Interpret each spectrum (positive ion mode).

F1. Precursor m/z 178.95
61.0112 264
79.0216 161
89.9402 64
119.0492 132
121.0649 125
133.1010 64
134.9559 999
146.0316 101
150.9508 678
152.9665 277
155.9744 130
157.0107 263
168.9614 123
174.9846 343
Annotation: Likely inorganic or metal-containing ion. Estimated probability 0.80. RT = 2.9 min

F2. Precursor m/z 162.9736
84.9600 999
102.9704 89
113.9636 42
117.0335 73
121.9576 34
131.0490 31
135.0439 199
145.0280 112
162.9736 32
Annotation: Likely inorganic or metal-containing ion. Estimated probability 0.80. RT = 2.9 min

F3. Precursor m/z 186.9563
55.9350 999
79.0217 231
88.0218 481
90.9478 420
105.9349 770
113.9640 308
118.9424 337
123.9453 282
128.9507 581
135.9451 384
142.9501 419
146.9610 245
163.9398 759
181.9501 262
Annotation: Likely inorganic or metal-containing ion. Estimated probability 0.80. RT = 2.9 min

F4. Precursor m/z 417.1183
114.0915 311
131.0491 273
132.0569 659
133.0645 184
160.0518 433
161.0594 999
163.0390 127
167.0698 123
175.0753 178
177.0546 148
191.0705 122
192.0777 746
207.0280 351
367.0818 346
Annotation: Fragments with one fitting formula: 114.0915 C6H12NO+. RT = 2.9 min

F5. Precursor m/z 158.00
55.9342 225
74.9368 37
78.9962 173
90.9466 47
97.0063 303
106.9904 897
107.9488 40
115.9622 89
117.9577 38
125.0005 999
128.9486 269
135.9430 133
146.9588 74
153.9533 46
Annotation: Likely inorganic or metal-containing ion. Estimated probability 0.80. RT = 2.9 min

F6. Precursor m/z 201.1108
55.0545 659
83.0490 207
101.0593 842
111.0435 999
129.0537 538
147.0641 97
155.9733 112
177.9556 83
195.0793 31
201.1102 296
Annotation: The ion at 101.0593 would be the monomer if this is a proton-bound dimer. Fragments with one fitting formula: 83.0490 C5H7O+, 55.0545 C4H7+. RT = 2.9 min

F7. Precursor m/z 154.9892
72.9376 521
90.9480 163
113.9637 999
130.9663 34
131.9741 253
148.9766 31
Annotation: Likely inorganic or metal-containing ion. Estimated probability 0.80. RT = 2.9 min

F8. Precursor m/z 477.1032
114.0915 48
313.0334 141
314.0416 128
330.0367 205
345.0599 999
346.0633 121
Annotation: Unknown. RT = 3.0 min

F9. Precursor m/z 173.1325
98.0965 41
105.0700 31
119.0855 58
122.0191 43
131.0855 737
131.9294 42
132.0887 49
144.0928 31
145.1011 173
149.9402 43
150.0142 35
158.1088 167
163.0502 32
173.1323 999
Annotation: Fragments with one fitting formula: 145.1011 C11H13+, 131.0855 C10H11+, 119.0855 C9H11+. RT = 3.0 min

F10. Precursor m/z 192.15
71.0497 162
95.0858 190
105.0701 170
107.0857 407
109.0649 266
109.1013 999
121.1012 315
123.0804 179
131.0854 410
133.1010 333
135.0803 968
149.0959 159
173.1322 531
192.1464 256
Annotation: Fragments with one fitting formula: 149.0959 C10H13O+, 135.0803 C9H11O+, 133.1010 C10H13+, 131.0854 C10H11+, 123.0804 C8H11O+, 109.1013 C8H13+, 107.0857 C8H11+, 105.0701 C8H9+, 95.0858 C7H11+. RT = 3.0 min

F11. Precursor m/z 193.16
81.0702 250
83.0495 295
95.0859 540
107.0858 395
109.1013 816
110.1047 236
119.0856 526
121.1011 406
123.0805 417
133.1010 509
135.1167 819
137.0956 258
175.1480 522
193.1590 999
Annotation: Fragments with one fitting formula: 135.1167 C10H15+, 133.1010 C10H13+, 123.0805 C8H11O+, 119.0856 C9H11+, 109.1013 C8H13+, 107.0858 C8H11+, 95.0859 C7H11+, 83.0495 C5H7O+, 81.0702 C6H9+. RT = 3.0 min

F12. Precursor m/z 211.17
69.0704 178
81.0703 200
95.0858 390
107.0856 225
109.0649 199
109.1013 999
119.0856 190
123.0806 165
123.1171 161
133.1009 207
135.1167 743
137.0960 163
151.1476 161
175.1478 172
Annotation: Fragments with one fitting formula: 137.0960 C9H13O+, 135.1167 C10H15+, 123.1171 C9H15+, 123.0806 C8H11O+, 109.1013 C8H13+, 109.0649 C7H9O+, 107.0856 C8H11+, 95.0858 C7H11+, 81.0703 C6H9+, 69.0704 C5H9+. RT = 3.0 min

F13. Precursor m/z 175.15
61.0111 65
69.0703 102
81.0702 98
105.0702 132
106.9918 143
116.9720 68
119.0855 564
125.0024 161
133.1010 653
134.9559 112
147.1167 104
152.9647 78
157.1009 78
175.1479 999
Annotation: Fragments with one fitting formula: 147.1167 C11H15+, 119.0855 C9H11+, 105.0702 C8H9+, 81.0702 C6H9+, 69.0703 C5H9+. RT = 3.0 min

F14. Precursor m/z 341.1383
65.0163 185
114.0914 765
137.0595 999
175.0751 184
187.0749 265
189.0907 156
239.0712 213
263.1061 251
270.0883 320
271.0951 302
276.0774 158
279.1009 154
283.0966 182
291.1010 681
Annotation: Fragments with one fitting formula: 114.0914 C6H12NO+. RT = 3.0 min

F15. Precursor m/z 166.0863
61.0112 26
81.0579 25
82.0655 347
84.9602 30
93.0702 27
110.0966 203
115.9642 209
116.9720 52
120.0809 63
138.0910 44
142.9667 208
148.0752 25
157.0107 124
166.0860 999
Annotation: Fragments with one fitting formula: 120.0809 C8H10N+, 110.0966 C7H12N+, 93.0702 C7H9+, 82.0655 C5H8N+. Possible markers: 120.0809 (phenylalanine immonium). RT = 3.0 min

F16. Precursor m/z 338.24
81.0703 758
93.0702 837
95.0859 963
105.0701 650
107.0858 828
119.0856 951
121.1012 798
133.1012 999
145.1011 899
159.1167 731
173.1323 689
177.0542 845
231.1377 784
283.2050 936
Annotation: Tentative composition C20H33O4+. The selected precursor is its M+1 isotope peak. Estimated probability 0.74. RT = 3.1 min

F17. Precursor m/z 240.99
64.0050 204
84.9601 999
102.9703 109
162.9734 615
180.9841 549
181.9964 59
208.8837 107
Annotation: Likely inorganic or metal-containing ion. Estimated probability 0.80. RT = 3.1 min

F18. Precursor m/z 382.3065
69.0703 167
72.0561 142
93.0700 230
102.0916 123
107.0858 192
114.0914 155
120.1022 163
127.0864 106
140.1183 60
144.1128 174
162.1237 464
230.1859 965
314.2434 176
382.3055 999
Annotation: Fragments with one fitting formula: 162.1237 C6H16N3O2+, 140.1183 C7H14N3+, 127.0864 C6H11N2O+, 120.1022 C5H14NO2+, 114.0914 C6H12NO+, 107.0858 C8H11+, 102.0916 C5H12NO+, 93.0700 C7H9+, 72.0561 C2H6N3+, 69.0703 C5H9+. RT = 3.1 min

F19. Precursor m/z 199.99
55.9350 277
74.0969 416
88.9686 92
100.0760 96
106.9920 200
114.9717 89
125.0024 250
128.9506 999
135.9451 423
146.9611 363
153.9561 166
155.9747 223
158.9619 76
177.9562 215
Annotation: Probably not a sample metabolite as such: iron adduct ion, FeC4H13O3Cl+. Estimated probability 0.94. RT = 3.1 min

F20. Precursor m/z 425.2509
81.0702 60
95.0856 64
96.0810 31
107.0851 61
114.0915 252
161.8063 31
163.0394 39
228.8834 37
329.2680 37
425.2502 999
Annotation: Fragments with one fitting formula: 114.0915 C6H12NO+, 96.0810 C6H10N+, 95.0856 C7H11+, 81.0702 C6H9+. RT = 3.1 min

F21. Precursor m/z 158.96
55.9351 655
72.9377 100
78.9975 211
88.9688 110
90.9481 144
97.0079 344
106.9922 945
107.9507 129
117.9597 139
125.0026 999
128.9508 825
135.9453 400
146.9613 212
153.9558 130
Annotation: Likely inorganic or metal-containing ion. Estimated probability 0.80. RT = 3.1 min

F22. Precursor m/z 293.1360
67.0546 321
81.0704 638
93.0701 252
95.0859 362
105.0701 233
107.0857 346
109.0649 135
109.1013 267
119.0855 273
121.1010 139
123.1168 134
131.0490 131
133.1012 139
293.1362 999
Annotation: Fragments with one fitting formula: 133.1012 C10H13+, 123.1168 C9H15+, 119.0855 C9H11+, 109.1013 C8H13+, 109.0649 C7H9O+, 107.0857 C8H11+, 105.0701 C8H9+, 95.0859 C7H11+, 93.0701 C7H9+, 81.0704 C6H9+, 67.0546 C5H7+. RT = 3.1 min

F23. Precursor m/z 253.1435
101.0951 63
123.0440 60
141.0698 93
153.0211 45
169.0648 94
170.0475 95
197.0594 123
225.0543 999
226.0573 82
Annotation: Fragments with one fitting formula: 123.0440 C7H7O2+. RT = 3.2 min

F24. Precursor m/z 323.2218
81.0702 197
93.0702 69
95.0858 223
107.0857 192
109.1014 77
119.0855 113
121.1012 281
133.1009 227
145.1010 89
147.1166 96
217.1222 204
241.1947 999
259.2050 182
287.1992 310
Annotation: Fragments with one fitting formula: 147.1166 C11H15+, 145.1010 C11H13+, 133.1009 C10H13+, 119.0855 C9H11+, 109.1014 C8H13+, 107.0857 C8H11+, 95.0858 C7H11+, 93.0702 C7H9+, 81.0702 C6H9+. RT = 3.2 min

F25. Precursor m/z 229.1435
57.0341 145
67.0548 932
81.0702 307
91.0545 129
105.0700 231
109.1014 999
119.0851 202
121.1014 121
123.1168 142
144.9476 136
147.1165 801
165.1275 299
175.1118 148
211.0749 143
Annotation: Fragments with one fitting formula: 165.1275 C11H17O+, 123.1168 C9H15+, 109.1014 C8H13+, 81.0702 C6H9+, 67.0548 C5H7+, 57.0341 C3H5O+. RT = 3.2 min

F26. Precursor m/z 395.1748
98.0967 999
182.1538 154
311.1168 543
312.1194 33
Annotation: Fragments with one fitting formula: 98.0967 C6H12N+. RT = 3.2 min

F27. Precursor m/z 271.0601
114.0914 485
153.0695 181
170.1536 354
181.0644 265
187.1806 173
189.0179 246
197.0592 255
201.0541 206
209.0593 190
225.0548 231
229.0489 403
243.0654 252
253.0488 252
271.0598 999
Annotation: Fragments with one fitting formula: 114.0914 C6H12NO+. RT = 3.2 min

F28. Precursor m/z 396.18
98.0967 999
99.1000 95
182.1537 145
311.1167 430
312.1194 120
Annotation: Fragments with one fitting formula: 98.0967 C6H12N+. RT = 3.2 min

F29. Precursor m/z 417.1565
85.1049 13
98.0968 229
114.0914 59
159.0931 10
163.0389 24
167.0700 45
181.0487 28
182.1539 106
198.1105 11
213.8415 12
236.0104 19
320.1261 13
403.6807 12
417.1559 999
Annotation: Fragments with one fitting formula: 114.0914 C6H12NO+, 98.0968 C6H12N+. RT = 3.2 min

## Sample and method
Species: Euphorbiaceae
Instrument: Q-Exactive Plus
Preparation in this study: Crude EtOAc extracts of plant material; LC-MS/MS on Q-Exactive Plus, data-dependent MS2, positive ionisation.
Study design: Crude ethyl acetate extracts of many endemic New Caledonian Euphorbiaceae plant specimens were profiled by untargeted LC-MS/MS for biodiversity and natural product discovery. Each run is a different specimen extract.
Extract: ethyl acetate
Material: plant crude extract
Setting: New Caledonia
Method: Q-Exactive Plus, ddMS2, positive mode
Title: New Caledonian Euphorbiaceae part2
Accession: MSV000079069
